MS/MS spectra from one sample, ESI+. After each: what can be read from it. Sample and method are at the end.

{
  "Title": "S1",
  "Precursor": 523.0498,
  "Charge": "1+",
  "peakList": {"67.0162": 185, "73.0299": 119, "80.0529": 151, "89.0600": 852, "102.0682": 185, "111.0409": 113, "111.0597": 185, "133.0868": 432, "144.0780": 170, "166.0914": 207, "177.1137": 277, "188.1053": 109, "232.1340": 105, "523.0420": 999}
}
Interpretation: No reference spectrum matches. Formula: undetermined. Observed at 12.9 min.

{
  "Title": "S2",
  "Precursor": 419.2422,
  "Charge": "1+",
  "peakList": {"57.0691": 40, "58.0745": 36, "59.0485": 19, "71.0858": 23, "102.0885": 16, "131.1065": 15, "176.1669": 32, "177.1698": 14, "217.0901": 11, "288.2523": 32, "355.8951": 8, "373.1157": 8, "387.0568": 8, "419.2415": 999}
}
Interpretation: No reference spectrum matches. Formula: undetermined. Observed at 14.4 min.

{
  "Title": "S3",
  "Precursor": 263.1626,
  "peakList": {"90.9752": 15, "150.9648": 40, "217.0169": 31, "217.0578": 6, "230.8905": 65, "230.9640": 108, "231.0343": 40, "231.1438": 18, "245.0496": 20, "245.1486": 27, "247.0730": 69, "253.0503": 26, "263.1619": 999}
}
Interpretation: Tentative composition C14H24NaO3+. Another ion of the same compound would help confirm this. Observed at 14.2 min.

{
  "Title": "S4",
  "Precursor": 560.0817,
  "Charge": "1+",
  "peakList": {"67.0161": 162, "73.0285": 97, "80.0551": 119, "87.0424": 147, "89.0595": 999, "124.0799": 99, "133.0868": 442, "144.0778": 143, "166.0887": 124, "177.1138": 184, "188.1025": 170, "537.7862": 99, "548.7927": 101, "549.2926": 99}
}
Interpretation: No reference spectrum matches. Formula: undetermined. Observed at 13.1 min.

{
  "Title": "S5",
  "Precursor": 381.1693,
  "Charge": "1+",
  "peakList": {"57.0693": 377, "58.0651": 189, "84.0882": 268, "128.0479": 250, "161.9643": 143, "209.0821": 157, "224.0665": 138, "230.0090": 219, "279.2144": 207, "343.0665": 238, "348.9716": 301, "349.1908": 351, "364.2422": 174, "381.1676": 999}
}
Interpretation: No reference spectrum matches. Formula: undetermined. Observed at 13.6 min.

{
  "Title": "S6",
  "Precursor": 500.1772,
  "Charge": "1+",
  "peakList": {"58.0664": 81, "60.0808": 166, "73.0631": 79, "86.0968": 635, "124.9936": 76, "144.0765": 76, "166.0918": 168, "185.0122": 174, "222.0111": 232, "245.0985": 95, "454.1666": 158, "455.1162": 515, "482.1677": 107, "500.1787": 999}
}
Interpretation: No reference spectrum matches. Tentative formulas, best first: C22H29F2N3O6P+ (score 0.11, explains 78%). Neutral losses: H2O to 482.1677. Observed at 14.4 min.

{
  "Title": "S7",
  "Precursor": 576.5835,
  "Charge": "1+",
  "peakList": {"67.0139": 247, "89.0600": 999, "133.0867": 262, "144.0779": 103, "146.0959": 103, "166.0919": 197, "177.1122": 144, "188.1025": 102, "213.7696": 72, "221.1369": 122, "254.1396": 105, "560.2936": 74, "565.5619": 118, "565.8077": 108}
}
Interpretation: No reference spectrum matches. Formula: undetermined. Observed at 13.1 min.

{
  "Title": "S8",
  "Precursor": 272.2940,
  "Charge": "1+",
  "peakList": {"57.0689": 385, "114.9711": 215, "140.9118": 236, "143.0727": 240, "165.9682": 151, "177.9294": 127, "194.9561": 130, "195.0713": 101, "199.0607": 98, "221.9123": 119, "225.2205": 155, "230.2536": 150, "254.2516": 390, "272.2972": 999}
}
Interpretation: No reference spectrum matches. Formula: undetermined. Observed at 14.3 min.

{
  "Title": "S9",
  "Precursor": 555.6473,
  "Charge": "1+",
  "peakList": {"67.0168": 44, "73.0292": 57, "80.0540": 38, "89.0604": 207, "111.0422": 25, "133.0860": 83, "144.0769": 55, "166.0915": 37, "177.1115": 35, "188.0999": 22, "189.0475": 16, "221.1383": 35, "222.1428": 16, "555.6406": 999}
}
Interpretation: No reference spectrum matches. Formula: undetermined. Observed at 12.4 min.

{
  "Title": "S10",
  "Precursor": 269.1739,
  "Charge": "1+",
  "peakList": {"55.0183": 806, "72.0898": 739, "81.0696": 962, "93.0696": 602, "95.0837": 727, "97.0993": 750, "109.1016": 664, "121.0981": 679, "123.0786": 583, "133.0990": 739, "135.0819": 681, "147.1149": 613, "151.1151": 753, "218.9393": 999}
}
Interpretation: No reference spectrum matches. Formula: undetermined. Observed at 15.0 min.

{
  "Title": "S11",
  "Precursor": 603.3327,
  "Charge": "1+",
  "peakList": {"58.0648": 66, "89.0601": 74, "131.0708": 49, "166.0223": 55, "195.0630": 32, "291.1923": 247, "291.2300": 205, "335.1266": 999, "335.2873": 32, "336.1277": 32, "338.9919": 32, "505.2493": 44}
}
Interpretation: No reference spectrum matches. Formula: undetermined. Observed at 15.7 min.

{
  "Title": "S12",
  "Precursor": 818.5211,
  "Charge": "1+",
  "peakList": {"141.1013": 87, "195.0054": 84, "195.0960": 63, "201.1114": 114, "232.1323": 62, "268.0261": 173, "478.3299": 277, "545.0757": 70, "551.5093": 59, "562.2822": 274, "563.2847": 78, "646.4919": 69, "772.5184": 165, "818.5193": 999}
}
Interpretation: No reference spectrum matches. Formula: undetermined. Observed at 14.9 min.

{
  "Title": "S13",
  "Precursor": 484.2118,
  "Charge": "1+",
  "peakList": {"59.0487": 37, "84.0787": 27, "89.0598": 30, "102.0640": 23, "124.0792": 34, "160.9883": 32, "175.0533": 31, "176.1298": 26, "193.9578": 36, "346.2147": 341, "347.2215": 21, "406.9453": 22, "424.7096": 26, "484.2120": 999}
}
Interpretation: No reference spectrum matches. Formula: undetermined. Observed at 14.3 min.

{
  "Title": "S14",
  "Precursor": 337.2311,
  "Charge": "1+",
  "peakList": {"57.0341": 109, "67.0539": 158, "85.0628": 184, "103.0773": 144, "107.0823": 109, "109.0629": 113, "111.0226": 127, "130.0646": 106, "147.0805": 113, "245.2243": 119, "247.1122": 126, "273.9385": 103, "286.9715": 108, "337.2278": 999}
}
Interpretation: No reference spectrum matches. Formula: undetermined. Observed at 15.0 min.

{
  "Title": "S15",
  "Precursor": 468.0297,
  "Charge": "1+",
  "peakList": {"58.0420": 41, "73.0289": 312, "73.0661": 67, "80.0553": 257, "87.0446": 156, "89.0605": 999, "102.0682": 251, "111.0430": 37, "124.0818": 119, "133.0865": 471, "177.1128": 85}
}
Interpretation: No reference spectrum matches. Formula: undetermined. Observed at 12.7 min.

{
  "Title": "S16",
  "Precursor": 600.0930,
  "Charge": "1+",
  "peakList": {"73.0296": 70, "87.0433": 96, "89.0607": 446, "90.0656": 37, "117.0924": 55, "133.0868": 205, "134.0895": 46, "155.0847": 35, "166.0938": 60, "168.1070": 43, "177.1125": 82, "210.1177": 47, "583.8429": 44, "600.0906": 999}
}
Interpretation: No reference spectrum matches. Formula: undetermined. Observed at 13.2 min.

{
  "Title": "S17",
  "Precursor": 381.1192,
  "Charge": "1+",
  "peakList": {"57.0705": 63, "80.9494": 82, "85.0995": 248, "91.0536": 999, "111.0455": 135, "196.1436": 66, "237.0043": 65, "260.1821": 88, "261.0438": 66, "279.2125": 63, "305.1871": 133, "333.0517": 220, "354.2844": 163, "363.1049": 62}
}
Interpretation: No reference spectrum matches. Tentative formulas, best first: C16H21ClF3N2O3+ (score 1.00, explains 36%). If right, neutral C16H20ClF3N2O3, [M+H]+. Under C16H21ClF3N2O3+: fragments: 261.0438 C10H11ClFN2O3+, 237.0043 C8H5ClF3N2O+, 111.0455 C3H8FO3+, 91.0536 C7H7+. Observed at 15.7 min.

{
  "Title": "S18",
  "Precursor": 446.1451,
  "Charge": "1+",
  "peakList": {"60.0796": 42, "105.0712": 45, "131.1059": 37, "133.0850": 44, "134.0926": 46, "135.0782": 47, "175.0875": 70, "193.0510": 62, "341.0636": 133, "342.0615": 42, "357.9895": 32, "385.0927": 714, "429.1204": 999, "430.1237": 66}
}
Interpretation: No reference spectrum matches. Tentative formulas, best first: C19H26N3NaO6P+ (score 0.89, explains 76%). If right, neutral C19H26N3O6P, [M+Na]+. Observed at 13.9 min.

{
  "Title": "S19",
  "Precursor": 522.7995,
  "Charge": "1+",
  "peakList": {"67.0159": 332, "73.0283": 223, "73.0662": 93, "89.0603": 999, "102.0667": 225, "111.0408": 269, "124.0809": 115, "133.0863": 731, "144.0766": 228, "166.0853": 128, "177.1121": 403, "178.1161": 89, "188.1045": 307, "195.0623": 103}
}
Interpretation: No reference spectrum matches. Formula: undetermined. Observed at 12.9 min.

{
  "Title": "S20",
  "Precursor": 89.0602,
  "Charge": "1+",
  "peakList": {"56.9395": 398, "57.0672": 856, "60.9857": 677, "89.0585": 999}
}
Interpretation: Tentative composition C4H9O2+. Some main peaks are unassigned, so the spectrum may be mixed. Observed at 12.7 min.

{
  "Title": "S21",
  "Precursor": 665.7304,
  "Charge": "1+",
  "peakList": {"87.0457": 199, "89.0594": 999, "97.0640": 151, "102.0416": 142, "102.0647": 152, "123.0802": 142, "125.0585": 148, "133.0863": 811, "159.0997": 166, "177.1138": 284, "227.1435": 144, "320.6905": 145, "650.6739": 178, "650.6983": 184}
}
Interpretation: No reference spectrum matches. Formula: undetermined. Observed at 12.9 min.

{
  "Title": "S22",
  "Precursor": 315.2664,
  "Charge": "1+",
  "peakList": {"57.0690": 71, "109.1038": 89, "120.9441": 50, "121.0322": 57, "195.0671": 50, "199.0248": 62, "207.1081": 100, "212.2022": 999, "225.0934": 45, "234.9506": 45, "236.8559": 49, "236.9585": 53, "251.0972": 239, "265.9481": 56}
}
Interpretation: Fragment formulas: 212.2022 C13H26NO+, 57.0690 C4H9+. Tentative composition C17H35N2O3+. Confidence 0.58. Observed at 13.5 min.
Chance of each structure: 0.30 2-[3-(decanoylamino)propyl-dimethylazaniumyl]acetate, CCCCCCCCCC(=O)NCCC[N+](C)(C)CC(=O)[O-] as [M+H]+; 0.03 carboxymethyl-[3-(decanoylamino)propyl]-dimethylazanium, CCCCCCCCCC(=O)NCCC[N+](C)(C)CC(=O)O as [M]+; 0.67 something else

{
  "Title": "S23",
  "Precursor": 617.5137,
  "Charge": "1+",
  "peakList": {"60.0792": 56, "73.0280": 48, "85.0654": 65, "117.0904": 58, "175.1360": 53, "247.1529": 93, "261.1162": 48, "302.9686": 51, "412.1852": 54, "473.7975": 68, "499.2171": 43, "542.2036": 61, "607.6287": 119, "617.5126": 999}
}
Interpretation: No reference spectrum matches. Formula: undetermined. Observed at 15.3 min.

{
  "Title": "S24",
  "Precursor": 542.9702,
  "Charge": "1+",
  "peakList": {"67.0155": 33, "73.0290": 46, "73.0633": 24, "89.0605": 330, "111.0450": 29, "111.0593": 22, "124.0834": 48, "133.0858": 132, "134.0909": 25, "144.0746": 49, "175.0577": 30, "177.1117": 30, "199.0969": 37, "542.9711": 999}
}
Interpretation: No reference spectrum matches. Formula: undetermined. Observed at 12.3 min.

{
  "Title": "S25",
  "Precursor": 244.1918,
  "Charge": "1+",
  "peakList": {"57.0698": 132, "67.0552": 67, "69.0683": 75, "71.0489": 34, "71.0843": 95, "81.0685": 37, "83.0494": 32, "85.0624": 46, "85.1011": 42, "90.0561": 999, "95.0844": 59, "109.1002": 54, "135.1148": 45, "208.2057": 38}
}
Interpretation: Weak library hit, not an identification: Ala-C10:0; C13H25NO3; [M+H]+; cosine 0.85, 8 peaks. Tentative formulas, best first: C13H26NO3+ (score 0.58, explains 50%). If right, neutral C13H25NO3, [M+H]+. Observed at 14.8 min.

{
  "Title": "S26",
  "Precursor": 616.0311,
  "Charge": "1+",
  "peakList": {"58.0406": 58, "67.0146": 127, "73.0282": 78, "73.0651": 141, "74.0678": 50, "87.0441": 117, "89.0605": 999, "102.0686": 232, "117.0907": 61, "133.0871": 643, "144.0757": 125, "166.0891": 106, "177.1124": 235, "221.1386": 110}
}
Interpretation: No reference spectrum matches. Formula: undetermined. Observed at 12.7 min.

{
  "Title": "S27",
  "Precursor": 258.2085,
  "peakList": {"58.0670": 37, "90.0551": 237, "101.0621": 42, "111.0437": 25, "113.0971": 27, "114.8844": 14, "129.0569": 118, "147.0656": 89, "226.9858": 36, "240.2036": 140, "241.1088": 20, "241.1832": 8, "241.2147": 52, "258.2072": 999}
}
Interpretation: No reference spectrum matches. Formula: undetermined. Observed at 15.5 min.

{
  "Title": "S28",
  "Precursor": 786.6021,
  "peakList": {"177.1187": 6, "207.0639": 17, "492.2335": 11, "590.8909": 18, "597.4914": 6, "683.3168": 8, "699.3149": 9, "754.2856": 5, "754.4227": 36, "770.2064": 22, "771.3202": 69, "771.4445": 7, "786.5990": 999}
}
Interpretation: Tentative composition C44H85NO8P+. A better scan would help confirm this. Observed at 15.7 min.

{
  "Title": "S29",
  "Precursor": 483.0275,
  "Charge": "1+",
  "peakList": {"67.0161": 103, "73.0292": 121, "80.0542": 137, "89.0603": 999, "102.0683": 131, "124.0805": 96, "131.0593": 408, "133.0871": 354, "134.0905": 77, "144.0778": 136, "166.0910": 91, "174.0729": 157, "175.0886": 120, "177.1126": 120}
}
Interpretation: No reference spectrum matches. Formula: undetermined. Observed at 12.7 min.

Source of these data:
Organism: Mus musculus
Mass spectrometer: 6545 Q-TOF LC/MS
This injection: latitude and longitude as deposited: 40.00 N, 83.02 W; treatment: untreated control; material: bronchoalveolar lavage fluid; health: healthy; extract: chloroform-methanol-water (1:3:1)
Dataset: Untargeted metabolomics of mice BALF (treatment of ARDS with EVs)
